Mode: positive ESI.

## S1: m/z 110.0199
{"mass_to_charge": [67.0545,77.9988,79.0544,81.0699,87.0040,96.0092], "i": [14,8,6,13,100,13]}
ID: Likely magnesium adduct ion: MgC2H4N3O+. This scan alone may not settle the call. It comes off at 164 s.

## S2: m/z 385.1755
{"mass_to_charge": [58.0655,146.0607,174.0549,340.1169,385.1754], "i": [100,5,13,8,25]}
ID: Best ion formula, uncertain: C21H25N2O5+. It comes off at 164 s.
Peaks: 385.1754 precursor; 340.1169 C19H18NO5+ (C2H7N lost); 174.0549 C10H8NO2+; 146.0607 C9H8NO+; 58.0655 C3H8N+

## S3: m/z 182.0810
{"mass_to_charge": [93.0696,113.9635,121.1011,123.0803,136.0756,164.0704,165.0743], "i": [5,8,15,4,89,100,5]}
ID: C9H12NO3+; most likely C9H11NO3 as [M+H]+. No structure assigned. It comes off at 168 s.
Peaks: 164.0704 C9H10NO2+ (H2O lost); 136.0756 C8H10NO+ (CH2O2 lost); 123.0803 C8H11O+ (CHNO2 lost); 93.0696 C7H9+ (C2H3NO3 lost)

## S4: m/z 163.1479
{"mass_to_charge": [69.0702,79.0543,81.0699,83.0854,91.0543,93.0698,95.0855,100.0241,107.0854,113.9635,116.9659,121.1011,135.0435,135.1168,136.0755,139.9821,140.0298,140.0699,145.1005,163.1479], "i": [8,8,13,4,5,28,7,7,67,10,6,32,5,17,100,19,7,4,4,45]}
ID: Composition C12H19+; not identified further. It comes off at 169 s.
Peaks: 163.1479 precursor; 135.1168 C10H15+ (C2H4 lost); 121.1011 C9H13+ (C3H6 lost); 107.0854 C8H11+ (C4H8 lost); 95.0855 C7H11+ (C5H8 lost); 93.0698 C7H9+ (C5H10 lost); 91.0543 C7H7+ (C5H12 lost); 83.0854 C6H11+ (C6H8 lost); 81.0699 C6H9+ (C6H10 lost); 79.0543 C6H7+ (C6H12 lost); 69.0702 C5H9+ (C7H10 lost)

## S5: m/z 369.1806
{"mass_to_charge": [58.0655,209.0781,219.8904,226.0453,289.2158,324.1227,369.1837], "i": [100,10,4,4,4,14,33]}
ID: C21H25N2O4+; most likely C21H24N2O4 as [M+H]+. No structure assigned. It comes off at 170 s.
Peaks: 369.1837 precursor; 324.1227 C19H18NO4+ (C2H7N lost); 58.0655 C3H8N+
Ranked candidates for C21H25N2O4 [M]+: 0.11 COc1c2c(cc3c1C(C(=O)Nc1cccc(C)c1)[N+](C)(C)CC3)OCO2; 0.06 COc1c2c(cc3c1C(C(=O)Nc1ccccc1C)[N+](C)(C)CC3)OCO2; 0.83 something else

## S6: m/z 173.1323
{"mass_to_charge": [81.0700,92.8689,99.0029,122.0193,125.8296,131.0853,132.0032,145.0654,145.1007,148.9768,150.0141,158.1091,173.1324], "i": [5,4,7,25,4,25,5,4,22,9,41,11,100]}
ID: Composition C13H17+; not identified further. It comes off at 173 s.

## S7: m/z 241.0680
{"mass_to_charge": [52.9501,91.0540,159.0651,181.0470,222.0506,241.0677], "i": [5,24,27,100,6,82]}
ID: [M+Na]+ of C9H14O6; probably triacetin, CC(=O)OCC(COC(C)=O)OC(C)=O or a near isomer. It comes off at 173 s.
Peaks: 241.0677 precursor; 181.0470 C7H10NaO4+ (C2H4O2 lost); 159.0651 C7H11O4+ (C2H3NaO2 lost); 91.0540 C7H7+ (C2H7NaO6 lost)
Ranked candidates for C9H14O6 [M+Na]+: 0.48 triacetin, CC(=O)OCC(COC(C)=O)OC(C)=O; 0.05 dimethyl 3-acetyloxypentanedioate, COC(=O)CC(CC(=O)OC)OC(C)=O; 0.47 something else

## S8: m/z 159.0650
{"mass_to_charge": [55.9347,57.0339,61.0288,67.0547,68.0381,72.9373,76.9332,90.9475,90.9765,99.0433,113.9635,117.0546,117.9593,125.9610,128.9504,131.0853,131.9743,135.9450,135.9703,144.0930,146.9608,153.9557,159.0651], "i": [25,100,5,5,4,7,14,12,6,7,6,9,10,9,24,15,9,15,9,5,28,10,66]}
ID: Best ion formula, uncertain: C7H11O4+. It comes off at 174 s.

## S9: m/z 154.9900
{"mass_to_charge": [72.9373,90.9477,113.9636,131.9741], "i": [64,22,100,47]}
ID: Reads as inorganic or metal-containing ion. It comes off at 179 s.

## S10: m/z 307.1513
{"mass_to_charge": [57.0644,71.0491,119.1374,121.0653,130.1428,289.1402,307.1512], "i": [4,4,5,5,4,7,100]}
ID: Best ion formula, uncertain: C15H24NaO5+. It comes off at 182 s.
Peaks: 307.1512 precursor; 289.1402 C15H22NaO4+ (H2O lost); 121.0653 C8H9O+ (C7H15NaO4 lost); 71.0491 C4H7O+

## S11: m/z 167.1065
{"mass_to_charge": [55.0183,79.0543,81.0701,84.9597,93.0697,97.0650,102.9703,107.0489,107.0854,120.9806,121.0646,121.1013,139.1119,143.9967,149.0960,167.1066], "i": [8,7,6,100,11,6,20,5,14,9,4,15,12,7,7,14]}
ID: Composition C10H15O2+; not identified further. Much of the strong signal is not assigned to this ion. It comes off at 183 s.

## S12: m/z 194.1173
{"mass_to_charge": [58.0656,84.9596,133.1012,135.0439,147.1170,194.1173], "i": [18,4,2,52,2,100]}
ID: Tentatively (4-carboxyphenyl)methyl-trimethylazanium, C[N+](C)(C)Cc1ccc(C(=O)O)cc1 (C11H16NO2, [M]+). It comes off at 187 s.
Peaks: 194.1173 precursor; 135.0439 C8H7O2+ (C3H9N lost); 133.1012 C10H13+ (CH3NO2 lost); 58.0656 C3H8N+ (C8H8O2 lost)
Ranked candidates for C11H16NO2 [M]+: 0.56 (4-carboxyphenyl)methyl-trimethylazanium, C[N+](C)(C)Cc1ccc(C(=O)O)cc1; 0.06 (3-carboxyphenyl)methyl-trimethylazanium, C[N+](C)(C)Cc1cccc(C(=O)O)c1; 0.38 something else

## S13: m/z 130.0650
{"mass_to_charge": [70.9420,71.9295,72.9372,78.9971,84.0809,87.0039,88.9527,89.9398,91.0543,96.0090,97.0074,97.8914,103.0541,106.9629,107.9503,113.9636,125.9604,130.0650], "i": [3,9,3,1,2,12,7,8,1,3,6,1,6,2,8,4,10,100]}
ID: Best ion formula, uncertain: C9H8N+. It comes off at 187 s.

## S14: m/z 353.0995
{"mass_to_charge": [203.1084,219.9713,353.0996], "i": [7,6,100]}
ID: Composition C18H18NaO6+; not identified further. Another ion of the same compound would help confirm this. It comes off at 188 s.

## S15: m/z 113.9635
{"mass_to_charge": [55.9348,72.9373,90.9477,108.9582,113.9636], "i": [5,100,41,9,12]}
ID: Likely iron adduct ion: FeC2H4NO+. It comes off at 189 s.

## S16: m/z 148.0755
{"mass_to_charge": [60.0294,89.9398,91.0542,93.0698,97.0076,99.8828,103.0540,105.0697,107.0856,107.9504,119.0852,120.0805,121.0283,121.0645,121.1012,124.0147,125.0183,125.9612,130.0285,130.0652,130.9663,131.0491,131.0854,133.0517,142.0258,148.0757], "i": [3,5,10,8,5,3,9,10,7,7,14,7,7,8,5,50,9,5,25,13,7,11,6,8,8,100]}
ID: C9H10NO+; most likely C9H9NO as [M+H]+. No structure assigned. It comes off at 189 s.

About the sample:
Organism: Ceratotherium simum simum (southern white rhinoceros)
Instrument: Q Exactive
Preparation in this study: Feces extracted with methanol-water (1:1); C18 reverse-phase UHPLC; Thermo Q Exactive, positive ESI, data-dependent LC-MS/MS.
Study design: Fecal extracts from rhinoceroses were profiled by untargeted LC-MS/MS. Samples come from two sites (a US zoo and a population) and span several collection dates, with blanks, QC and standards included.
Material: feces
Health: healthy
Sex: male
Extract: methanol-water (1:1)
Method: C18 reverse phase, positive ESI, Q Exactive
Title: SD Zoo - Rhino fecal samples 2019
